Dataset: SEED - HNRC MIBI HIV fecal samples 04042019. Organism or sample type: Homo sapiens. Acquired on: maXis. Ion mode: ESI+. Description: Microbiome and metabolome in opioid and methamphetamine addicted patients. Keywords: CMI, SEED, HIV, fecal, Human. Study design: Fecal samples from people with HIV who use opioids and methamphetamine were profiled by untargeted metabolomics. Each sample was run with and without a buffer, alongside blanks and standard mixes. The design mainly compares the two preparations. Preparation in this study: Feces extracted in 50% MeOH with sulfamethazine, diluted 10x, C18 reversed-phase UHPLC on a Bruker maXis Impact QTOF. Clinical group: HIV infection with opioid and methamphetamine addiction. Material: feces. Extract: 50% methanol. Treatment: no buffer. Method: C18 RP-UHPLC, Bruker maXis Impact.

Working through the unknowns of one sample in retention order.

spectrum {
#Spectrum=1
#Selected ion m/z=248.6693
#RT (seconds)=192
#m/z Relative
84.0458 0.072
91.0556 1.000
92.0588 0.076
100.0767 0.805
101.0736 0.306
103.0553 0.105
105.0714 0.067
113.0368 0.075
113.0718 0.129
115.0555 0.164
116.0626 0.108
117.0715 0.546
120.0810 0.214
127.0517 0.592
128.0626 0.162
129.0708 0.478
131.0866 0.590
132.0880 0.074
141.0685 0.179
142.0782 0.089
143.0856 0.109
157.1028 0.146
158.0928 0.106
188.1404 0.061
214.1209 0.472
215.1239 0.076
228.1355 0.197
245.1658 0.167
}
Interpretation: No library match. Formula: undetermined.

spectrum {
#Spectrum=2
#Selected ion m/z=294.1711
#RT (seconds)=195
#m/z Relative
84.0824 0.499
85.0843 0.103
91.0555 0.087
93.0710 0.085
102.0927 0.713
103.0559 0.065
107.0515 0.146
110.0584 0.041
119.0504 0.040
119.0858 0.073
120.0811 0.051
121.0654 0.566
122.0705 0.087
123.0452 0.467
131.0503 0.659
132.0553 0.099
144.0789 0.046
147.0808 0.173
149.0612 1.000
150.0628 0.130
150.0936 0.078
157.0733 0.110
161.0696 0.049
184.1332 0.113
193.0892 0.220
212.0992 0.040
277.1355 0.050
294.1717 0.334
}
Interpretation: Ion formula probably C16H24NO4+. A better scan would help confirm this.
Peaks: m/z 84.0824 C5H10N+ | m/z 91.0555 C7H7+ | m/z 93.0710 C7H9+ | m/z 102.0927 C5H12NO+ | m/z 103.0559 C8H7+ | m/z 107.0515 C7H7O+ | m/z 119.0504 C8H7O+ | m/z 119.0858 C9H11+ | m/z 120.0811 C8H10N+ | m/z 121.0654 C8H9O+ | m/z 123.0452 C7H7O2+ | m/z 131.0503 C9H7O+ | m/z 147.0808 C10H11O+ | m/z 149.0612 C9H9O2+ | m/z 150.0936 C9H12NO+ | m/z 184.1332 C10H18NO2+ | m/z 193.0892 C11H13O3+ | m/z 294.1717 precursor

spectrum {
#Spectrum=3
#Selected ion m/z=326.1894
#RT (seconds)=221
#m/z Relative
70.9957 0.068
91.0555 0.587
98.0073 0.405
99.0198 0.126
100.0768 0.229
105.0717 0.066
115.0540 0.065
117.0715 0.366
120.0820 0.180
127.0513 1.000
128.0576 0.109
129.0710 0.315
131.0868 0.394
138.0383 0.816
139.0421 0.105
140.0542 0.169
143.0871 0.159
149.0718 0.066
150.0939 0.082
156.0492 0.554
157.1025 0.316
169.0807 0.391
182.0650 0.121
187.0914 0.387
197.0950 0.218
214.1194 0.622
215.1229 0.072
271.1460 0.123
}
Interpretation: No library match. Formula: undetermined. Low-mass fragments fit 157.1025 C12H13+, 143.0871 C11H11+, 131.0868 C10H11+, 129.0710 C10H9+, 120.0820 C8H10N+, 117.0715 C9H9+, 105.0717 C8H9+, 91.0555 C7H7+. Possible markers: 120.0820 (phenylalanine immonium), 91.0555 (benzyl or tropylium).

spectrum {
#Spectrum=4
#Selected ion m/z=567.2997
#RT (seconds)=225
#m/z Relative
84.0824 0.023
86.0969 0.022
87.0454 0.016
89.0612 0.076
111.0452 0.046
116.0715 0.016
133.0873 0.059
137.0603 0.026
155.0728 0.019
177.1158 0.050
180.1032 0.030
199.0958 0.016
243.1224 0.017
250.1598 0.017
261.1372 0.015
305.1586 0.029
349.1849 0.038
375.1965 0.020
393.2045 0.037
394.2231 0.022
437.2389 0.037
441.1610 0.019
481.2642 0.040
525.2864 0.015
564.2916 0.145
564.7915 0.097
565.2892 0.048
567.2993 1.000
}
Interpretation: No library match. Formula: undetermined. Low-mass fragments fit 116.0715 C5H10NO2+, 89.0612 C4H9O2+, 87.0454 C4H7O2+, 86.0969 C5H12N+, 84.0824 C5H10N+. Possible markers: 89.0612 (polyethylene glycol unit), 86.0969 (leucine or isoleucine immonium), 84.0824 (lysine or pipecolate immonium).

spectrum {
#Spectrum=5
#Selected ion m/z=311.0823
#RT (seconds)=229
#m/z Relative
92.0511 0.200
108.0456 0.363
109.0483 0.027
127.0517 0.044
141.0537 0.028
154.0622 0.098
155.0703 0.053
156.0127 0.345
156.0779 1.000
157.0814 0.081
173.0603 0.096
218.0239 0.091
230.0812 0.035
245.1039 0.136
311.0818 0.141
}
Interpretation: Likely Sulfadimethoxine, COc1cc(NS(=O)(=O)c2ccc(N)cc2)nc(OC)n1 (C12H14N4O4S, [M+H]+). Likely class: Benzene and substituted derivatives.
Peaks: m/z 92.0511 C6H6N+ (piece *c1ccc(N)cc1) | m/z 108.0456 C6H6NO+ | m/z 127.0517 C5H7N2O2+ | m/z 154.0622 C6H8N3O2+ (piece *Nc1cc(OC)nc(OC)n1) | m/z 156.0127 C6H6NO2S+ (piece *S(=O)(=O)c1ccc(N)cc1) | m/z 156.0779 C6H10N3O2+ (piece *Nc1cc(OC)nc(OC)n1) | m/z 218.0239 C6H8N3O4S+ (piece *S(=O)(=O)Nc1cc(OC)nc(OC)n1) | m/z 245.1039 C12H13N4O2+ | m/z 311.0818 precursor
Chance of each structure for C12H14N4O4S [M+H]+: 0.79 Sulfadimethoxine, COc1cc(NS(=O)(=O)c2ccc(N)cc2)nc(OC)n1 | 0.09 sulphamoprine, COc1cc(OC)nc(NS(=O)(=O)c2ccc(N)cc2)n1 | 0.05 Sulfadoxine, COc1ncnc(NS(=O)(=O)c2ccc(N)cc2)c1OC | 0.07 something else

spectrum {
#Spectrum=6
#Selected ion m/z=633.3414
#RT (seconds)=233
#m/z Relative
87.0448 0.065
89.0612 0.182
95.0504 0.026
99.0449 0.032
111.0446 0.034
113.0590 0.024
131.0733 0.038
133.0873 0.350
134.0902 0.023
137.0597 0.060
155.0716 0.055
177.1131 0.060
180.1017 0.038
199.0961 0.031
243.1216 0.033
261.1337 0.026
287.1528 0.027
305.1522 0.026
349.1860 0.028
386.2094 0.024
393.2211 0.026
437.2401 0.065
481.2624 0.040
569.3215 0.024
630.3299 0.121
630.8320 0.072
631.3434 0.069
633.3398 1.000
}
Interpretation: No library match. Formula: undetermined. Low-mass fragments fit 89.0612 C4H9O2+, 87.0448 C4H7O2+. Possible markers: 89.0612 (polyethylene glycol unit).

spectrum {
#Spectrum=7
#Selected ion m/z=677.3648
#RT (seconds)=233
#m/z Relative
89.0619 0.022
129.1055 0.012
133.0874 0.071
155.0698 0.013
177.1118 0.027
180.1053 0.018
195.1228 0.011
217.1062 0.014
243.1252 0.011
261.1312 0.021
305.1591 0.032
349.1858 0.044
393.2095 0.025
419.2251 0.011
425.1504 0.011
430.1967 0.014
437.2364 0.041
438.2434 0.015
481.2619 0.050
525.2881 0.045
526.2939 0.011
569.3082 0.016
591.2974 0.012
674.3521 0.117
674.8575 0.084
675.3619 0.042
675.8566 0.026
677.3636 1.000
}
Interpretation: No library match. Formula: undetermined. Low-mass fragments fit 89.0619 C4H9O2+. Possible markers: 89.0619 (polyethylene glycol unit).

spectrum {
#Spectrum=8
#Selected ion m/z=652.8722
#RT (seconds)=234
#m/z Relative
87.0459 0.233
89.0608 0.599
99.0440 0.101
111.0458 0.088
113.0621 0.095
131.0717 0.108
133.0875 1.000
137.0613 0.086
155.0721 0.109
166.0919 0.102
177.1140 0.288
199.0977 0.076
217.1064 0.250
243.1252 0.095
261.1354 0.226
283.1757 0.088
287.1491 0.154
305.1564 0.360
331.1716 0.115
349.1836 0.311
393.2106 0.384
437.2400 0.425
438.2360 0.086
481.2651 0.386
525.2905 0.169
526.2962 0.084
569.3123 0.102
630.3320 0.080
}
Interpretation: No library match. Formula: undetermined. Low-mass fragments fit 113.0621 C6H9O2+, 89.0608 C4H9O2+, 87.0459 C4H7O2+. Possible markers: 89.0608 (polyethylene glycol unit).

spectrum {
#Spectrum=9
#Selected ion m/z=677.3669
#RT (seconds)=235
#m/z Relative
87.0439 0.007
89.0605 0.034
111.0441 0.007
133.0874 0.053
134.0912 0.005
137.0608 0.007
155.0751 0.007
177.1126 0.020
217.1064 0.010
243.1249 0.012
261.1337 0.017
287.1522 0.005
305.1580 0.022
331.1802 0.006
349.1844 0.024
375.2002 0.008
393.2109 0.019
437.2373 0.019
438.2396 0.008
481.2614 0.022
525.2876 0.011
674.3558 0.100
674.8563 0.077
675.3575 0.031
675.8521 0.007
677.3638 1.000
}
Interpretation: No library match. Formula: undetermined. Low-mass fragments fit 89.0605 C4H9O2+, 87.0439 C4H7O2+. Possible markers: 89.0605 (polyethylene glycol unit).

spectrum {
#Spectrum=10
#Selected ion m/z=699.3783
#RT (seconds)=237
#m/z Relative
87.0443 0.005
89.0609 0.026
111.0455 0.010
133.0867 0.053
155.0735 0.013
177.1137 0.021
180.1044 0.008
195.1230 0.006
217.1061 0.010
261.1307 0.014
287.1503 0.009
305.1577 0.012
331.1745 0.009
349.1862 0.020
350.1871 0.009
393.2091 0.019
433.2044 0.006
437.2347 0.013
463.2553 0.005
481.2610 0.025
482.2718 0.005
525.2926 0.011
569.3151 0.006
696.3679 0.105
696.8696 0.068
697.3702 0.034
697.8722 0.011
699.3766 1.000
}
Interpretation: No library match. Formula: undetermined. Low-mass fragments fit 89.0609 C4H9O2+, 87.0443 C4H7O2+. Possible markers: 89.0609 (polyethylene glycol unit).

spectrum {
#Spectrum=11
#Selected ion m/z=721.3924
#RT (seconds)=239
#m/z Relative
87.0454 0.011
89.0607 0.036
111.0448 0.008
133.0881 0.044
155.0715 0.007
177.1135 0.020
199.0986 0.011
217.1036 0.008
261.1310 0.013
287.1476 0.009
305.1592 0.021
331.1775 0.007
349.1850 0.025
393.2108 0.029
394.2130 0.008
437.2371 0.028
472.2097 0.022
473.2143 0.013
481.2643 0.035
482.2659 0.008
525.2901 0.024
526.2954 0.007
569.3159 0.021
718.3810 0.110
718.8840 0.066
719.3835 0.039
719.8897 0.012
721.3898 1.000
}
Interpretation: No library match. Formula: undetermined. Low-mass fragments fit 89.0607 C4H9O2+, 87.0454 C4H7O2+. Possible markers: 89.0607 (polyethylene glycol unit).

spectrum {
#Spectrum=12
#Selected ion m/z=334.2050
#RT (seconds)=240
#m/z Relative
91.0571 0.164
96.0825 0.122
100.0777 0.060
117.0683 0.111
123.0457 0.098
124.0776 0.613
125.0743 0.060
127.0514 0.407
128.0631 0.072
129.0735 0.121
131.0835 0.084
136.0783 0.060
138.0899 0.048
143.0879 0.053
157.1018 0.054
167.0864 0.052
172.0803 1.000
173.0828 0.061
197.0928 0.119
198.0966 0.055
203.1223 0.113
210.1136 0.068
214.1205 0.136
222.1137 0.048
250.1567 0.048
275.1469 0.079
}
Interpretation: Ion formula probably C19H28NO4+. A better scan would help confirm this. Much of the strong signal is not assigned to this ion.

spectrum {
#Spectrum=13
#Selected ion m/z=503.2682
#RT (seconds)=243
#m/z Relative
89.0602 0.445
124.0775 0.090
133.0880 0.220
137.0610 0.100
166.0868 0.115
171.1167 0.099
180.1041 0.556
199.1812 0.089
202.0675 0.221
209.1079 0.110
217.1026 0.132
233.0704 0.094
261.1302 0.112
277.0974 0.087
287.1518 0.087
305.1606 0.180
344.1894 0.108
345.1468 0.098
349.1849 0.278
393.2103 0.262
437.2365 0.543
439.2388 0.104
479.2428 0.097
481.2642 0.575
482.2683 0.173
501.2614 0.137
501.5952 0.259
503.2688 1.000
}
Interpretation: Ion formula probably C26H40NaO8+. This ion alone may not settle the call.

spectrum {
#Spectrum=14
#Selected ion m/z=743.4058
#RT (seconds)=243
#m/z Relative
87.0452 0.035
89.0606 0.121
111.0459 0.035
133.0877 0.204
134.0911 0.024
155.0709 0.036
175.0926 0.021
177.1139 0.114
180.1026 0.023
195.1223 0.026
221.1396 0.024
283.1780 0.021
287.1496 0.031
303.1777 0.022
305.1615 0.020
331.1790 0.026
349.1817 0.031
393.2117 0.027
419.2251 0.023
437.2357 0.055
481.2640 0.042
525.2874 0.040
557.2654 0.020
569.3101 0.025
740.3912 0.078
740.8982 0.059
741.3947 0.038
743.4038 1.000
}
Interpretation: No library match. Formula: undetermined. Low-mass fragments fit 111.0459 C6H7O2+, 89.0606 C4H9O2+, 87.0452 C4H7O2+. Possible markers: 89.0606 (polyethylene glycol unit).

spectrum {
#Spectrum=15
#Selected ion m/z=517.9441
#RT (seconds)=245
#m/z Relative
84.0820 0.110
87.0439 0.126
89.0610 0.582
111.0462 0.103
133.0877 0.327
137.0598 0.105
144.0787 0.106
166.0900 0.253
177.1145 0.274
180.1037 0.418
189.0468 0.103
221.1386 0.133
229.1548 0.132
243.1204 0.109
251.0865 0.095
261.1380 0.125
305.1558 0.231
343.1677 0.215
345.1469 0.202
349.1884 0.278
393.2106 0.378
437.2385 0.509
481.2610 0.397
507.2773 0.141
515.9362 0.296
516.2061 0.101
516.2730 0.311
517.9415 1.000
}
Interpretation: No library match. Formula: undetermined. Low-mass fragments fit 111.0462 C6H7O2+, 89.0610 C4H9O2+, 87.0439 C4H7O2+, 84.0820 C5H10N+. Possible markers: 89.0610 (polyethylene glycol unit), 84.0820 (lysine or pipecolate immonium).

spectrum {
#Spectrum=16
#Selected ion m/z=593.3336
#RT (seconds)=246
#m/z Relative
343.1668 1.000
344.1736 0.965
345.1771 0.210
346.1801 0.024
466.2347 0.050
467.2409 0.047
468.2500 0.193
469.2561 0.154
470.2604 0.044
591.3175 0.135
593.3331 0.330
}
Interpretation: Ion C33H45N4O6+, likely [M+H]+ of C33H44N4O6; structure open. Likely class: Tetrapyrroles and derivatives.
Peaks: m/z 466.2347 C26H32N3O5+ | m/z 467.2409 C30H31N2O3+ | m/z 468.2500 C26H34N3O5+ | m/z 469.2561 C30H33N2O3+ | m/z 593.3331 precursor
Chance of each structure for C33H44N4O6 [M+H]+: 0.12 CCC1=C(C)C(=O)NC1CC1=NC(=Cc2[nH]c(CC3NC(=O)C(CC)C3C)c(C)c2CCC(=O)O)C(CCC(=O)O)=C1C (in silico) | 0.04 CCC=C(C)C(Cc1[nH]c(C=C2N=C(CC3NC(=O)C(C)=C3CC)C(C)=C2CCC(=O)O)c(CCC(=O)O)c1C)NC=O | 0.84 something else

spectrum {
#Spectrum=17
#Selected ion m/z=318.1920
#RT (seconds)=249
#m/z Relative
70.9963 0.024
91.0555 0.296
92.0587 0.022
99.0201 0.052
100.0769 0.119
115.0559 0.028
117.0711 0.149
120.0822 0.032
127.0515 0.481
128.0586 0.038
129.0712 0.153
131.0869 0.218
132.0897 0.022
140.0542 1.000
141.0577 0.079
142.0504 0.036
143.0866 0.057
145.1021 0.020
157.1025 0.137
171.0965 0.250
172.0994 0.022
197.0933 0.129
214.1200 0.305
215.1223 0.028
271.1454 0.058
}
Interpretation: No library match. Formula: undetermined. Low-mass fragments fit 157.1025 C12H13+, 131.0869 C10H11+, 129.0712 C10H9+, 117.0711 C9H9+, 91.0555 C7H7+. Possible markers: 91.0555 (benzyl or tropylium).

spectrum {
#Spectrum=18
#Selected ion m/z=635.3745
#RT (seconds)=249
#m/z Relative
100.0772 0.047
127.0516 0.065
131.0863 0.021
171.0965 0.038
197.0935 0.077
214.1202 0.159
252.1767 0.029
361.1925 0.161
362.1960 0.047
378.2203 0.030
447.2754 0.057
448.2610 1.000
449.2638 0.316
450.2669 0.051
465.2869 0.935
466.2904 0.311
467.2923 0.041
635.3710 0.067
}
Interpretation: Likely CC(C)c1nc(CN(C)C(=O)NC(CCN2CCOCC2)C(=O)NC(CCC(N)Cc2ccccc2)Cc2ccccc2)cs1 (C35H50N6O3S, [M+H]+). Likely class: Carboxylic acids and derivatives.
Peaks: m/z 100.0772 C5H10NO+ methylene-morpholinium | m/z 127.0516 C5H7N2O2+ | m/z 197.0935 C9H13N2O3+ | m/z 214.1202 C9H16N3O3+ | m/z 361.1925 C23H25N2O2+ | m/z 448.2610 C27H34N3O3+
Chance of each structure for C35H50N6O3S [M+H]+: 0.77 CC(C)c1nc(CN(C)C(=O)NC(CCN2CCOCC2)C(=O)NC(CCC(N)Cc2ccccc2)Cc2ccccc2)cs1 | 0.23 something else

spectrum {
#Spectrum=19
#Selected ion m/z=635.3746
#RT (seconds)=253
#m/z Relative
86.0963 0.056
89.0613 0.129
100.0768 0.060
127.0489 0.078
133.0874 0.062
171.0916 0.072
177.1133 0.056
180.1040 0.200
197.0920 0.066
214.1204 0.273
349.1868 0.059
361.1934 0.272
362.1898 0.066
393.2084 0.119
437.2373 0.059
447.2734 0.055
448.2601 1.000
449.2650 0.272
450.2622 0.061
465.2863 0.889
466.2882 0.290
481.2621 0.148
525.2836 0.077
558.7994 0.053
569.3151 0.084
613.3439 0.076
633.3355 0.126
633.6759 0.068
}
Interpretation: Likely CC(C)c1nc(CN(C)C(=O)NC(CCN2CCOCC2)C(=O)NC(CCC(N)Cc2ccccc2)Cc2ccccc2)cs1 (C35H50N6O3S, [M+H]+). Likely class: Carboxylic acids and derivatives.
Peaks: m/z 86.0963 C5H12N+ | m/z 100.0768 C5H10NO+ methylene-morpholinium | m/z 171.0916 C11H11N2+ | m/z 180.1040 C10H14NO2+ | m/z 214.1204 C9H16N3O3+ | m/z 349.1868 C20H29O3S+ | m/z 361.1934 C23H25N2O2+ | m/z 569.3151 C33H41N6OS+
Chance of each structure for C35H50N6O3S [M+H]+: 0.73 CC(C)c1nc(CN(C)C(=O)NC(CCN2CCOCC2)C(=O)NC(CCC(N)Cc2ccccc2)Cc2ccccc2)cs1 | 0.27 something else
